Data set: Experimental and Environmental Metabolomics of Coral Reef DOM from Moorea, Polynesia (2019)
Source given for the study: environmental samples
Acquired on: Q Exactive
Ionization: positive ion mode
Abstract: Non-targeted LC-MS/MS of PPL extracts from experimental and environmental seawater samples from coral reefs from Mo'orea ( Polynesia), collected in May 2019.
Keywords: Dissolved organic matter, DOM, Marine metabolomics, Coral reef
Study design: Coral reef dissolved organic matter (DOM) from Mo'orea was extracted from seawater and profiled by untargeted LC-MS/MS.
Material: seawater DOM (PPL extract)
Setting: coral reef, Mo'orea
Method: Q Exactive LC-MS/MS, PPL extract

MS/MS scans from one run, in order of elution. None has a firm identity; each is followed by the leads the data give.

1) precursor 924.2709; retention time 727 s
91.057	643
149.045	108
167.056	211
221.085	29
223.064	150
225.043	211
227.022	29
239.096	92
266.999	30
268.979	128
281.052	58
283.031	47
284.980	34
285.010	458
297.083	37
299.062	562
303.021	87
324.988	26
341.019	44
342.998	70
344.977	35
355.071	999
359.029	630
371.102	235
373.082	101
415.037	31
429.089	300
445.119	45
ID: Reads as siloxane background ion. Estimated probability 0.95.

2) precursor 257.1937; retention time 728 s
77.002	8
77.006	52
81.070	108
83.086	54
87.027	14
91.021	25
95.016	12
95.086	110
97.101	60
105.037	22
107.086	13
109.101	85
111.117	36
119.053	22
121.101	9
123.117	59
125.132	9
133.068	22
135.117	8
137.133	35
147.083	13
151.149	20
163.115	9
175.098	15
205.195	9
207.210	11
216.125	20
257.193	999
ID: C15H29OS+; most likely C15H28OS as [M+H]+. No structure assigned. Estimated probability 0.88.
Peak formulas, by exact mass: 77.006 = C2H5OS+; 81.070 = C6H9+; 83.086 = C6H11+; 87.027 = C4H7S+; 91.021 = C3H7OS+; 95.086 = C7H11+; 97.101 = C7H13+; 105.037 = C4H9OS+; 107.086 = C8H11+; 109.101 = C8H13+; 111.117 = C8H15+; 119.053 = C5H11OS+; 121.101 = C9H13+; 123.117 = C9H15+; 125.132 = C9H17+; 133.068 = C6H13OS+; 135.117 = C10H15+; 137.133 = C10H17+; 147.083 = C7H15OS+; 151.149 = C11H19+; 163.115 = C8H19OS+; 205.195 = C15H25+; 207.210 = C15H27+; 257.193 = C15H29OS+ precursor

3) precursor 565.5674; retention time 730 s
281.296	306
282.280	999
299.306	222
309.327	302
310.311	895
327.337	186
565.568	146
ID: [M+H]+ of C36H72N2O2; probably N-[2-(hexadecanoylamino)ethyl]octadecanamide, CCCCCCCCCCCCCCCCCC(=O)NCCNC(=O)CCCCCCCCCCCCCCC or a near isomer. Class: Fatty Acyls. Estimated probability 0.73.
Possible structures for C36H72N2O2 [M+H]+ (probability): N-[2-(hexadecanoylamino)ethyl]octadecanamide, CCCCCCCCCCCCCCCCCC(=O)NCCNC(=O)CCCCCCCCCCCCCCC, p=73%; none of these, p=27%
Peak formulas, by exact mass: 281.296 = C18H37N2+; 282.280 = C18H36NO+; 299.306 = C18H39N2O+; 309.327 = C20H41N2+; 310.311 = C20H40NO+; 327.337 = C20H43N2O+; 565.568 = C36H73N2O2+ precursor

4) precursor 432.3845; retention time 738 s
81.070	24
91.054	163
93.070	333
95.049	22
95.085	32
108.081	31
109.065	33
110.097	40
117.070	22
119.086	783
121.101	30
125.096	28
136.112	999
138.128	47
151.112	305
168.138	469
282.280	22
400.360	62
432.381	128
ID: C28H50NO2+; most likely C28H49NO2 as [M+H]+. No structure assigned. Estimated probability 0.73.
Peak formulas, by exact mass: 91.054 = C7H7+; 93.070 = C7H9+; 119.086 = C9H11+; 136.112 = C9H14N+; 138.128 = C9H16N+; 151.112 = C10H15O+; 168.138 = C10H18NO+; 432.381 = C28H50NO2+ precursor

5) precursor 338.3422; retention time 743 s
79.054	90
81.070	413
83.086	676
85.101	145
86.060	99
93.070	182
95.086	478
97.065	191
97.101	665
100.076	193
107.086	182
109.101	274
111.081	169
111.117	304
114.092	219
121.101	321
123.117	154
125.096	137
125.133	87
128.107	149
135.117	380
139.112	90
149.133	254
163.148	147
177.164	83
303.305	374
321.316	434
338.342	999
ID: C22H44NO+; most likely C22H43NO as [M+H]+. No structure assigned. Class: Fatty Acyls. Estimated probability 0.98.
Peak formulas, by exact mass: 79.054 = C6H7+; 81.070 = C6H9+; 83.086 = C6H11+; 85.101 = C6H13+; 86.060 = C4H8NO+; 93.070 = C7H9+; 95.086 = C7H11+; 97.065 = C6H9O+; 97.101 = C7H13+; 100.076 = C5H10NO+; 107.086 = C8H11+; 109.101 = C8H13+; 111.081 = C7H11O+; 111.117 = C8H15+; 114.092 = C6H12NO+; 121.101 = C9H13+; 123.117 = C9H15+; 125.096 = C8H13O+; 125.133 = C9H17+; 128.107 = C7H14NO+; 135.117 = C10H15+; 139.112 = C9H15O+; 149.133 = C11H17+; 163.148 = C12H19+; 177.164 = C13H21+; 303.305 = C22H39+; 321.316 = C22H41O+; 338.342 = C22H44NO+ precursor

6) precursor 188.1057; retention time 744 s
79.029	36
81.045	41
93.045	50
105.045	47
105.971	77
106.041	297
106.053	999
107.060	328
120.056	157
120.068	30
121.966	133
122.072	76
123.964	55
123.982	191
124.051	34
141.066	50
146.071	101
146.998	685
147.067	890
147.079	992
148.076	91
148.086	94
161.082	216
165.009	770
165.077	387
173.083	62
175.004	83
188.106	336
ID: Fragments with one fitting formula: 173.083 C9H9N4+, 161.082 C8H9N4+, 147.067 C7H7N4+, 146.071 C8H8N3+, 122.072 C6H8N3+, 120.056 C6H6N3+.

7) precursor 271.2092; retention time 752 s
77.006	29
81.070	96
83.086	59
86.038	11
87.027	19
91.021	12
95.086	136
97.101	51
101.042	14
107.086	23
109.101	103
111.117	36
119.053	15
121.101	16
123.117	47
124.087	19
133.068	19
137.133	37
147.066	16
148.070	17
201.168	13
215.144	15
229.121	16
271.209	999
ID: C16H31OS+; most likely C16H30OS as [M+H]+. No structure assigned. Estimated probability 0.84.
Peak formulas, by exact mass: 77.006 = C2H5OS+; 81.070 = C6H9+; 83.086 = C6H11+; 87.027 = C4H7S+; 91.021 = C3H7OS+; 95.086 = C7H11+; 97.101 = C7H13+; 101.042 = C5H9S+; 107.086 = C8H11+; 109.101 = C8H13+; 111.117 = C8H15+; 119.053 = C5H11OS+; 121.101 = C9H13+; 123.117 = C9H15+; 133.068 = C6H13OS+; 137.133 = C10H17+; 201.168 = C12H25S+; 271.209 = C16H31OS+ precursor

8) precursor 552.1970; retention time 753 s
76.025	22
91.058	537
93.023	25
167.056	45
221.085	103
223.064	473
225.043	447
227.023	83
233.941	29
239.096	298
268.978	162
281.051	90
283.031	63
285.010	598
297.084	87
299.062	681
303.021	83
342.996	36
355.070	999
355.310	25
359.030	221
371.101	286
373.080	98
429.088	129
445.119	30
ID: Reads as siloxane background ion. Estimated probability 0.95.

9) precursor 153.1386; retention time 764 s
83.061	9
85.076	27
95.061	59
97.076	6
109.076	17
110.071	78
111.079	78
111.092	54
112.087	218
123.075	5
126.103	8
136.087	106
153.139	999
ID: Tentative composition C9H17N2+. This spectrum alone may not be enough to confirm it.

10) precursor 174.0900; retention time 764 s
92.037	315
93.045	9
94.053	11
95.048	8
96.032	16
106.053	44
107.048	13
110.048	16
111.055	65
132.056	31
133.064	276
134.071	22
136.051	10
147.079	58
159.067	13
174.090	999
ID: Mass differences fit HCN to 147.079. Fragments with one fitting formula: 134.071 C7H8N3+, 132.056 C7H6N3+.

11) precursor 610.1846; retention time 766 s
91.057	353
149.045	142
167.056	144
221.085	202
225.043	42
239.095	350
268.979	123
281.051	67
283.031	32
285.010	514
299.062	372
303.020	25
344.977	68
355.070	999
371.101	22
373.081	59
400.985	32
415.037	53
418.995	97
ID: Reads as siloxane background ion. Estimated probability 0.95.

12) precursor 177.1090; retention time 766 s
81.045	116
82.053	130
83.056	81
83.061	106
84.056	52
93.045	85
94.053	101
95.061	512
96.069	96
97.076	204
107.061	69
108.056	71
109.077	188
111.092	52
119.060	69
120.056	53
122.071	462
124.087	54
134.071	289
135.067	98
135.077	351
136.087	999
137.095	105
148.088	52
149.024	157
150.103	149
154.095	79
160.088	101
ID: No confident match or formula.

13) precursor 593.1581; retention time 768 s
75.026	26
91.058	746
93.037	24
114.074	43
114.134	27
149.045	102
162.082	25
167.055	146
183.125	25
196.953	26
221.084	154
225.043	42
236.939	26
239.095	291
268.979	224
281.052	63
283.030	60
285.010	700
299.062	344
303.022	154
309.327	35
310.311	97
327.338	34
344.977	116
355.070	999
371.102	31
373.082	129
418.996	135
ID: Reads as siloxane background ion. Estimated probability 0.95.

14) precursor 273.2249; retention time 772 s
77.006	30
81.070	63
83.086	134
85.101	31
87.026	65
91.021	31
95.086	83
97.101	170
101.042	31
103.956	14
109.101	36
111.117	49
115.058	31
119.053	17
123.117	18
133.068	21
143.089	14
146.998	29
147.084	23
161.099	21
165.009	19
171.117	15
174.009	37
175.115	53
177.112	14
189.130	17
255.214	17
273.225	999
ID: C16H33OS+; most likely C16H32OS as [M+H]+. No structure assigned. Estimated probability 0.87.
Peak formulas, by exact mass: 77.006 = C2H5OS+; 81.070 = C6H9+; 83.086 = C6H11+; 85.101 = C6H13+; 87.026 = C4H7S+; 91.021 = C3H7OS+; 95.086 = C7H11+; 97.101 = C7H13+; 101.042 = C5H9S+; 109.101 = C8H13+; 111.117 = C8H15+; 115.058 = C6H11S+; 119.053 = C5H11OS+; 123.117 = C9H15+; 133.068 = C6H13OS+; 143.089 = C8H15S+; 147.084 = C7H15OS+; 161.099 = C8H17OS+; 175.115 = C9H19OS+; 189.130 = C10H21OS+; 255.214 = C16H31S+; 273.225 = C16H33OS+ precursor

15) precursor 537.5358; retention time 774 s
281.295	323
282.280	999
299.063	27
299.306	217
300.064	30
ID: [M+H]+ of C34H68N2O2; probably N-[2-(hexadecanoylamino)ethyl]hexadecanamide, CCCCCCCCCCCCCCCC(=O)NCCNC(=O)CCCCCCCCCCCCCCC or a near isomer. Class: Fatty Acyls. Estimated probability 0.73.
Possible structures for C34H68N2O2 [M+H]+ (probability): N-[2-(hexadecanoylamino)ethyl]hexadecanamide, CCCCCCCCCCCCCCCC(=O)NCCNC(=O)CCCCCCCCCCCCCCC, p=73%; 2-hexyl-N-[2-(2-hexyldecanoylamino)ethyl]decanamide, CCCCCCCCC(CCCCCC)C(=O)NCCNC(=O)C(CCCCCC)CCCCCCCC, p=4%; none of these, p=23%
Peak formulas, by exact mass: 281.295 = C18H37N2+; 282.280 = C18H36NO+; 299.306 = C18H39N2O+

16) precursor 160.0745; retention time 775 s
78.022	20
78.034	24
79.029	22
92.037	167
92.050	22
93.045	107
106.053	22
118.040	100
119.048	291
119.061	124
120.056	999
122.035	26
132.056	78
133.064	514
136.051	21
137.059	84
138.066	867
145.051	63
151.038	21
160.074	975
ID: Mass differences fit HCN to 133.064. Fragments with one fitting formula: 145.051 C7H5N4+, 132.056 C7H6N3+, 120.056 C6H6N3+, 119.061 C7H7N2+, 118.040 C6H4N3+, 93.045 C5H5N2+.

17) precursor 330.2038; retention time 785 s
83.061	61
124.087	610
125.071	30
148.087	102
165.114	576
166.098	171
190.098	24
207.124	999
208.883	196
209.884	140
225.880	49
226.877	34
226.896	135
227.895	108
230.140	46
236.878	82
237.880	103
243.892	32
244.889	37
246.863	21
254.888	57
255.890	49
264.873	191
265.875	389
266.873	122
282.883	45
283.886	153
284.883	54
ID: Tentative composition C16H24N7O+. This ion alone may not settle the call. Estimated probability 0.59.
Peak formulas, by exact mass: 83.061 = C4H7N2+; 124.087 = C6H10N3+; 148.087 = C8H10N3+; 165.114 = C8H13N4+; 166.098 = C8H12N3O+; 207.124 = C10H15N4O+; 230.140 = C12H16N5+

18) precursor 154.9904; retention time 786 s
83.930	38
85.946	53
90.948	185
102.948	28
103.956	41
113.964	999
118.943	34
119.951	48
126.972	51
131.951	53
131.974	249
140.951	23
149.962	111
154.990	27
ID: Reads as inorganic or metal-containing ion. Estimated probability 0.80.

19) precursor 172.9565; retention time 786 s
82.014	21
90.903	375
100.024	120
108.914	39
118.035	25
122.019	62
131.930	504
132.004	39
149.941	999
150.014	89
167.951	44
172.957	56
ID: Reads as inorganic or metal-containing ion. Estimated probability 0.80.
